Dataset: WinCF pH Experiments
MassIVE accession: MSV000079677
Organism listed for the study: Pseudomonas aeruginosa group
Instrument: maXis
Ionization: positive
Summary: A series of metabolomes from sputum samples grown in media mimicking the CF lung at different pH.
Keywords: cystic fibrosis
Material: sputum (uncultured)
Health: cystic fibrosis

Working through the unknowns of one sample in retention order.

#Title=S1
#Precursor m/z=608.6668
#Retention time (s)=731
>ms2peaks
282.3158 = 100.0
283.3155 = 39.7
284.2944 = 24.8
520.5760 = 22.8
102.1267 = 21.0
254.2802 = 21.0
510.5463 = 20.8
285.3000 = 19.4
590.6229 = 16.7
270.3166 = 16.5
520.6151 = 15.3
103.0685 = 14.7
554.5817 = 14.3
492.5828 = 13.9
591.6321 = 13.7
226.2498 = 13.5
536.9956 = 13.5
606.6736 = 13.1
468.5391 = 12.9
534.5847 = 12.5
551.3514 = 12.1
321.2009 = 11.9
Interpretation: Best ion formula, uncertain: C41H86NO+. This scan alone may not settle the call. Some main peaks are unassigned, so the spectrum may be mixed.

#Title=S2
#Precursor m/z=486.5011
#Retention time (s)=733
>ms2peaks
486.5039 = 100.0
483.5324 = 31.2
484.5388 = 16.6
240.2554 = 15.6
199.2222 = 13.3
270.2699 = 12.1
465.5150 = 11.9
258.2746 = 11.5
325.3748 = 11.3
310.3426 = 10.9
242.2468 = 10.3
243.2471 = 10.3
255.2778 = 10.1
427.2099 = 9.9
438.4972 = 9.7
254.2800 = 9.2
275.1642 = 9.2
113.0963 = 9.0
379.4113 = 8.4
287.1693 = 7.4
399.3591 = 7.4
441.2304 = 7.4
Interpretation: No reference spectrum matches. Formula: undetermined. Neutral losses: CH4S to 438.4972. By mass alone: 113.0963 C7H13O+.

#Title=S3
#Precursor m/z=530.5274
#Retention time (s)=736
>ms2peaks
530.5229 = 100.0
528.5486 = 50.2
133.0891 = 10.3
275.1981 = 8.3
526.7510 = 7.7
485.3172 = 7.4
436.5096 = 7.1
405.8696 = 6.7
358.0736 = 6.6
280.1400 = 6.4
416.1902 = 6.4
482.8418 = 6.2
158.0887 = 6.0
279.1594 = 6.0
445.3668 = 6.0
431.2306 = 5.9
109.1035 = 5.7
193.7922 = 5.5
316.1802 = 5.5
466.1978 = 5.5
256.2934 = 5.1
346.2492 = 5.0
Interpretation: Best ion formula, uncertain: C34H69NNaO+. This ion alone may not settle the call.

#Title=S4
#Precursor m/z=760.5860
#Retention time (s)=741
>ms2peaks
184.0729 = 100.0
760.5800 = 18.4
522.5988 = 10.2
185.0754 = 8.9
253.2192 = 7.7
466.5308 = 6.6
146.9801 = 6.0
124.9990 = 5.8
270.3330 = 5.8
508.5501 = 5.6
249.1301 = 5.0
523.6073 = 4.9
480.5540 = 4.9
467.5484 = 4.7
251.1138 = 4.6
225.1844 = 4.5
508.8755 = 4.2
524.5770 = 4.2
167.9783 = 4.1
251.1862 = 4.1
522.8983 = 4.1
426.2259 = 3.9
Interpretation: Probably PC 34:1, C42H82NO8P, as [M+H]+.
Peak formulas, by exact mass: m/z 124.9990 C2H6O4P+; m/z 225.1844 C14H25O2+; m/z 251.1862 C12H27O5+; m/z 522.5988 C36H76N+; m/z 524.5770 C35H74NO+; m/z 760.5800 precursor

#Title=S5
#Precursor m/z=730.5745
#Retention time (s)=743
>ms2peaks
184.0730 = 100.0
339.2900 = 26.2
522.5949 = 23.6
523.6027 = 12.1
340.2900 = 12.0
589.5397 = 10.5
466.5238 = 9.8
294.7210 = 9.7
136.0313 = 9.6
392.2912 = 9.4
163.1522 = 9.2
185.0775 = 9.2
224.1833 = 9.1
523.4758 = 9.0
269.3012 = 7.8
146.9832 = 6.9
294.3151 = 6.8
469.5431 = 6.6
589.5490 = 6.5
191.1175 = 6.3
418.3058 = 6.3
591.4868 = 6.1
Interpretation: Best ion formula, uncertain: C41H81NO7P+. Likely class: Glycerophospholipids.
Peak formulas, by exact mass: m/z 146.9832 C4H4O4P+; m/z 294.3151 C20H40N+; m/z 339.2900 C21H39O3+; m/z 392.2912 C20H43NO4P+; m/z 418.3058 C22H45NO4P+; m/z 522.5949 C36H76N+

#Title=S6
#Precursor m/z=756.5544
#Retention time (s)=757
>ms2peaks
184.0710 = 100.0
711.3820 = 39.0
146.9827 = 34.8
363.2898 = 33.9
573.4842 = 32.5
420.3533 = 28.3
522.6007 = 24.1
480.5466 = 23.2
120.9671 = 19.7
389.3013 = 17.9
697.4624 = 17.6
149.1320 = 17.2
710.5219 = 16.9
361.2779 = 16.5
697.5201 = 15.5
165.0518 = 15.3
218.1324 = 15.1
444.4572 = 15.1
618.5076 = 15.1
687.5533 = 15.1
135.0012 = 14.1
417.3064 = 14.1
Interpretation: Best ion formula, uncertain: C42H79NO8P+.

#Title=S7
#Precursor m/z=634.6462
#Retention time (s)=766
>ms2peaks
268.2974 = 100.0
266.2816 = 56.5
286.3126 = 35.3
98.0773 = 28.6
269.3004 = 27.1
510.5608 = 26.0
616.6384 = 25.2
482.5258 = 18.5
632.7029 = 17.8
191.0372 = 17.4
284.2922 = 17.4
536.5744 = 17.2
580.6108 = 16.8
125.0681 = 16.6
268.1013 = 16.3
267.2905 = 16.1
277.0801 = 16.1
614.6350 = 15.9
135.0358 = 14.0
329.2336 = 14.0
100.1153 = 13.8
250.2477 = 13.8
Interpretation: Best ion formula, uncertain: C42H84NO2+. The call may need more than this one scan.

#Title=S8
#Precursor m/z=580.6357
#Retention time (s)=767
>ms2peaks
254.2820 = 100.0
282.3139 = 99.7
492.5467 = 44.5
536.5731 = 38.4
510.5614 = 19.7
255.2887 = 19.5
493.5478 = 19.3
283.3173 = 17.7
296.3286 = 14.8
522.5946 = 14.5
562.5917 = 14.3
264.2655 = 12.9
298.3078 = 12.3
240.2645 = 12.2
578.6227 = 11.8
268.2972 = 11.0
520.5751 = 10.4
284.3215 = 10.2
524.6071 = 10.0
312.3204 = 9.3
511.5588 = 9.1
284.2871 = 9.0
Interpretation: Best ion formula, uncertain: C39H82NO+. This scan alone may not settle the call.

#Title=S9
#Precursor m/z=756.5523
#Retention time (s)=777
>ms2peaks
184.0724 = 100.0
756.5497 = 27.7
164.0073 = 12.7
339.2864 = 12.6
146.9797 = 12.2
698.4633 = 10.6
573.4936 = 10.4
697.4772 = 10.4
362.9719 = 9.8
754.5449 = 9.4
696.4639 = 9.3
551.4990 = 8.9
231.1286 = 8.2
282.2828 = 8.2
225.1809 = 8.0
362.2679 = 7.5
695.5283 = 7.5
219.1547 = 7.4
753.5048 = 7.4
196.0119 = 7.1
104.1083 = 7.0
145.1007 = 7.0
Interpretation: C42H79NO8P+; most likely C42H78NO8P as [M+H]+. No structure assigned. Likely class: Glycerophospholipids.
Peak formulas, by exact mass: m/z 145.1007 C11H13+; m/z 362.2679 C22H36NO3+; m/z 697.4772 C39H70O8P+
